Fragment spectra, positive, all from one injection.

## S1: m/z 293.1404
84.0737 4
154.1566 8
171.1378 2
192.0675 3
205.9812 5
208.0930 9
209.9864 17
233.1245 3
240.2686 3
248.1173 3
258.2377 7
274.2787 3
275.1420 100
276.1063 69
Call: The ion is C16H22ClN2O+. A better scan would help confirm this. Much of the strong signal is not assigned to this ion. RT = 363 s

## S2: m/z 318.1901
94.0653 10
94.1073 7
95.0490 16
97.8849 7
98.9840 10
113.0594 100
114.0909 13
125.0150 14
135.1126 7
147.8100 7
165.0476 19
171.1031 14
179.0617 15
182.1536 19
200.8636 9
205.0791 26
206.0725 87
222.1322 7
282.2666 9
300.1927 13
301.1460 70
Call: Ion formula probably C15H28NO6+. A better scan would help confirm this. RT = 443 s

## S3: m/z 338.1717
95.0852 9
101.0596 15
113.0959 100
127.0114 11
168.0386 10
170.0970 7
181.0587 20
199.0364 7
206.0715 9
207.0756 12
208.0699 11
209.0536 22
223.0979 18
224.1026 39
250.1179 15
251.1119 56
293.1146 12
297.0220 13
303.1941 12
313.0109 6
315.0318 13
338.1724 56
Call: Precursor loses C2H7N to 293.1146. Small ions: 113.0959 C7H13O+, 101.0596 C5H9O2+, 95.0852 C7H11+. No confident formula. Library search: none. RT = 337 s

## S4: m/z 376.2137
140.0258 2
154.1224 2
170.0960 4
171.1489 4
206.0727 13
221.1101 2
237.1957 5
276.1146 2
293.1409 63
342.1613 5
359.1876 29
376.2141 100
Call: C21H31ClN3O+; most likely C21H30ClN3O as [M+H]+. No structure assigned. (p = 0.78). RT = 415 s.
Assigned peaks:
- 170.0960: C12H12N+
- 171.1489: C9H19N2O+
- 206.0727: C12H13ClN+ loss of C9H18N2O
- 237.1957: C14H25N2O+ loss of C7H6ClN
- 293.1409: C16H22ClN2O+ loss of C5H9N
- 359.1876: C21H28ClN2O+ loss of NH3
- 376.2141: C21H31ClN3O+ (precursor)

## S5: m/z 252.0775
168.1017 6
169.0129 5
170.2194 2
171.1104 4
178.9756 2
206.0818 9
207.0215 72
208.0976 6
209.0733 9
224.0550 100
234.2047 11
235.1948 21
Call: The ion is C13H15ClNO2+. A better scan would help confirm this. Much of the strong signal is not assigned to this ion. RT = 351 s

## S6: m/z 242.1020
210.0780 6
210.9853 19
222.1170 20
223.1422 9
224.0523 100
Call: Ion formula probably C11H16NO5+. A better scan would help confirm this. Much of the strong signal is not assigned to this ion. RT = 387 s

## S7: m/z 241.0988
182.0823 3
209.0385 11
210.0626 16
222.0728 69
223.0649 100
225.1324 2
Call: Reads as iron adduct ion (FeC10H21N2O+). A better scan would help confirm this. (p = 0.88). RT = 407 s

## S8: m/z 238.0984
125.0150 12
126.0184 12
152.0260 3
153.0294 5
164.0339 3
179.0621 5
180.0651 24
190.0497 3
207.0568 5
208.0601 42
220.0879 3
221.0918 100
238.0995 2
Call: The ion is C13H17ClNO+. Much of the strong signal is not assigned to this ion. RT = 378 s

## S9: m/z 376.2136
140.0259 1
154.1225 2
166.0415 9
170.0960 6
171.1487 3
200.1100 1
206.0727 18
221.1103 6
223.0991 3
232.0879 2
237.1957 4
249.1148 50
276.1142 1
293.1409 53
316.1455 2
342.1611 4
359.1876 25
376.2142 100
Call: C21H31ClN3O+; most likely C21H30ClN3O as [M+H]+. No structure assigned. (p = 0.77). RT = 348 s.
Assigned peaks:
- 166.0415: C9H9ClN+
- 170.0960: C12H12N+
- 171.1487: C9H19N2O+
- 206.0727: C12H13ClN+ loss of C9H18N2O
- 223.0991: C12H16ClN2+ loss of C9H15NO
- 237.1957: C14H25N2O+ loss of C7H6ClN
- 249.1148: C14H18ClN2+ loss of C7H13NO
- 293.1409: C16H22ClN2O+ loss of C5H9N
- 316.1455: C19H23ClNO+ loss of C2H8N2
- 359.1876: C21H28ClN2O+ loss of NH3
- 376.2142: C21H31ClN3O+ (precursor)

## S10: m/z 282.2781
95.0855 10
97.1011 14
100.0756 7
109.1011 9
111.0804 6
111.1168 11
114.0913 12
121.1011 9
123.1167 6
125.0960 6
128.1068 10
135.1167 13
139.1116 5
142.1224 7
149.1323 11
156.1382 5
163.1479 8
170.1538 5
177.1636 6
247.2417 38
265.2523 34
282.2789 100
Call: A weak lead: FA 18:1 amide, C18H35NO, [M+H]+. (p = 0.53). RT = 409 s.
Assigned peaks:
- 95.0855: C7H11+ loss of C11H25NO
- 97.1011: C7H13+ loss of C11H23NO
- 100.0756: C5H10NO+ loss of C13H26
- 109.1011: C8H13+ loss of C10H23NO
- 111.0804: C7H11O+ loss of C11H25N
- 111.1168: C8H15+ loss of C10H21NO
- 114.0913: C6H12NO+ loss of C12H24
- 121.1011: C9H13+ loss of C9H23NO
- 123.1167: C9H15+ loss of C9H21NO
- 125.0960: C8H13O+ loss of C10H23N
- 128.1068: C7H14NO+ loss of C11H22
- 135.1167: C10H15+ loss of C8H21NO
- 139.1116: C9H15O+ loss of C9H21N
- 142.1224: C8H16NO+ loss of C10H20
- 149.1323: C11H17+ loss of C7H19NO
- 156.1382: C9H18NO+ loss of C9H18
- 170.1538: C10H20NO+ loss of C8H16
- 247.2417: C18H31+ loss of H2O + NH3
- 265.2523: C18H33O+ loss of NH3
- 282.2789: C18H36NO+ (precursor)

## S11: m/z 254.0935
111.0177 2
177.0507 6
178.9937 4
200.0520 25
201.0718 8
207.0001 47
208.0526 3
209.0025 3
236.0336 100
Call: The ion is C13H17ClNO2+. A better scan would help confirm this. Much of the strong signal is not assigned to this ion. RT = 371 s

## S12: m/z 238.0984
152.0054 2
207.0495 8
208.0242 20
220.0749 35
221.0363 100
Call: The ion is C13H17ClNO+. A better scan would help confirm this. Much of the strong signal is not assigned to this ion. RT = 378 s

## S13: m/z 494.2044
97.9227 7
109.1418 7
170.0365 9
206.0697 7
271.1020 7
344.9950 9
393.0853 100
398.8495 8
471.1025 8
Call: Candidate ion formulas, none certain: C21H38NO8P2+ 0.09. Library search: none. RT = 379 s

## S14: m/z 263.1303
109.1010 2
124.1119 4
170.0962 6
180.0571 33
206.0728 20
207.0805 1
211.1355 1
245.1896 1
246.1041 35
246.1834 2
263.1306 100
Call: Ion formula probably C15H20ClN2+. (p = 0.62). RT = 455 s.
Assigned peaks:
- 109.1010: C8H13+ loss of C7H7ClN2
- 124.1119: C8H14N+ loss of C7H6ClN
- 170.0962: C12H12N+ loss of C3H8ClN
- 180.0571: C10H11ClN+ loss of C5H9N
- 206.0728: C12H13ClN+ loss of C3H7N
- 246.1041: C15H17ClN+ loss of NH3
- 263.1306: C15H20ClN2+ (precursor)

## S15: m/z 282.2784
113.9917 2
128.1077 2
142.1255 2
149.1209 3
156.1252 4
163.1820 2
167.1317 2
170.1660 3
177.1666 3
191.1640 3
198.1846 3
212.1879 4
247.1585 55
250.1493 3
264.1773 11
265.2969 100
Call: Ion formula probably C18H36NO+. Much of the strong signal is not assigned to this ion. RT = 341 s

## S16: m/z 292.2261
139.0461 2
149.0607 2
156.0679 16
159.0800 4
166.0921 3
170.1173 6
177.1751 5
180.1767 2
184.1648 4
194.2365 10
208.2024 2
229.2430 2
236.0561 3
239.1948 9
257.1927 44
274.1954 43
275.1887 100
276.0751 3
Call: The ion is C18H30NO2+. RT = 397 s

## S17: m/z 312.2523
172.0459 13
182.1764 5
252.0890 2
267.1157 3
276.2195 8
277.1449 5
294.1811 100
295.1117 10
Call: The ion is C18H34NO3+. A better scan would help confirm this. Much of the strong signal is not assigned to this ion. RT = 419 s

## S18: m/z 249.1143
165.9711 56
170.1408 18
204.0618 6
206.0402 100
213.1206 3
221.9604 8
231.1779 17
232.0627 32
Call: The ion is C14H18ClN2+. A better scan would help confirm this. Much of the strong signal is not assigned to this ion. RT = 348 s

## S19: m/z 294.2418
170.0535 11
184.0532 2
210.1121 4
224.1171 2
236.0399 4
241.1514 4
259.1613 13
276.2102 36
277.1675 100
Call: The ion is C18H32NO2+. A better scan would help confirm this. Much of the strong signal is not assigned to this ion. RT = 423 s

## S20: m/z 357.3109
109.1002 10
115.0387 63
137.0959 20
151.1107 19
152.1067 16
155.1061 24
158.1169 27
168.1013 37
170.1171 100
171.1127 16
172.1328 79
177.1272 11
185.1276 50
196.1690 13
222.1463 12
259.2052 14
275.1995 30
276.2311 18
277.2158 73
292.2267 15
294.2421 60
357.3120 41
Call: Ion formula probably C20H41N2O3+. (p = 0.72). RT = 410 s.
Assigned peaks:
- 109.1002: C8H13+
- 115.0387: C5H7O3+
- 137.0959: C9H13O+
- 151.1107: C10H15O+
- 152.1067: C9H14NO+
- 155.1061: C9H15O2+
- 158.1169: C8H16NO2+ loss of C12H25NO
- 168.1013: C9H14NO2+ loss of C11H27NO
- 170.1171: C9H16NO2+ loss of C11H25NO
- 171.1127: C8H15N2O2+ loss of C12H26O
- 172.1328: C9H18NO2+ loss of C11H23NO
- 177.1272: C12H17O+ loss of C8H24N2O2
- 185.1276: C9H17N2O2+ loss of C11H24O
- 196.1690: C12H22NO+ loss of C8H19NO2
- 276.2311: C18H30NO+ loss of C2H11NO2
- 294.2421: C18H32NO2+ loss of C2H9NO
- 357.3120: C20H41N2O3+ (precursor)

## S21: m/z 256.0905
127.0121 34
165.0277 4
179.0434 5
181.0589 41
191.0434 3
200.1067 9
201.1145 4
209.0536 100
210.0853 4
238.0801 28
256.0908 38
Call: Ion formula probably C13H17ClNO2+. What was isolated is the M+2 isotope of that ion. RT = 372 s

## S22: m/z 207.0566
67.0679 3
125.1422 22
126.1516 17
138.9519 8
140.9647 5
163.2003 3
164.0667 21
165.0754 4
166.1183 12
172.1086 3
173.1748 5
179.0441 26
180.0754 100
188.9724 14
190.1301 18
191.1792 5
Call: The ion is C12H12ClO+. A better scan would help confirm this. Much of the strong signal is not assigned to this ion. RT = 342 s

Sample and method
Organism: Mus musculus
Instrument: LTQ Orbitrap Velos
Study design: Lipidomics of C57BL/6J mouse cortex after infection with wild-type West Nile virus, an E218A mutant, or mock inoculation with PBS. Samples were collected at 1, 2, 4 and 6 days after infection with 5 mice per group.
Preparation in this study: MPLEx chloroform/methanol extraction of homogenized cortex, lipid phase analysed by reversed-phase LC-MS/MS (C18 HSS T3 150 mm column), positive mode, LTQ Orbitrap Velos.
Sample metadata: method: LC-MS/MS lipidomics, positive mode, C18 150 mm; treatment: wild-type West Nile virus; extract: MPLEx chloroform/methanol, lipid phase; time: 1 days; material: brain cortex; strain: C57BL/6J
Study: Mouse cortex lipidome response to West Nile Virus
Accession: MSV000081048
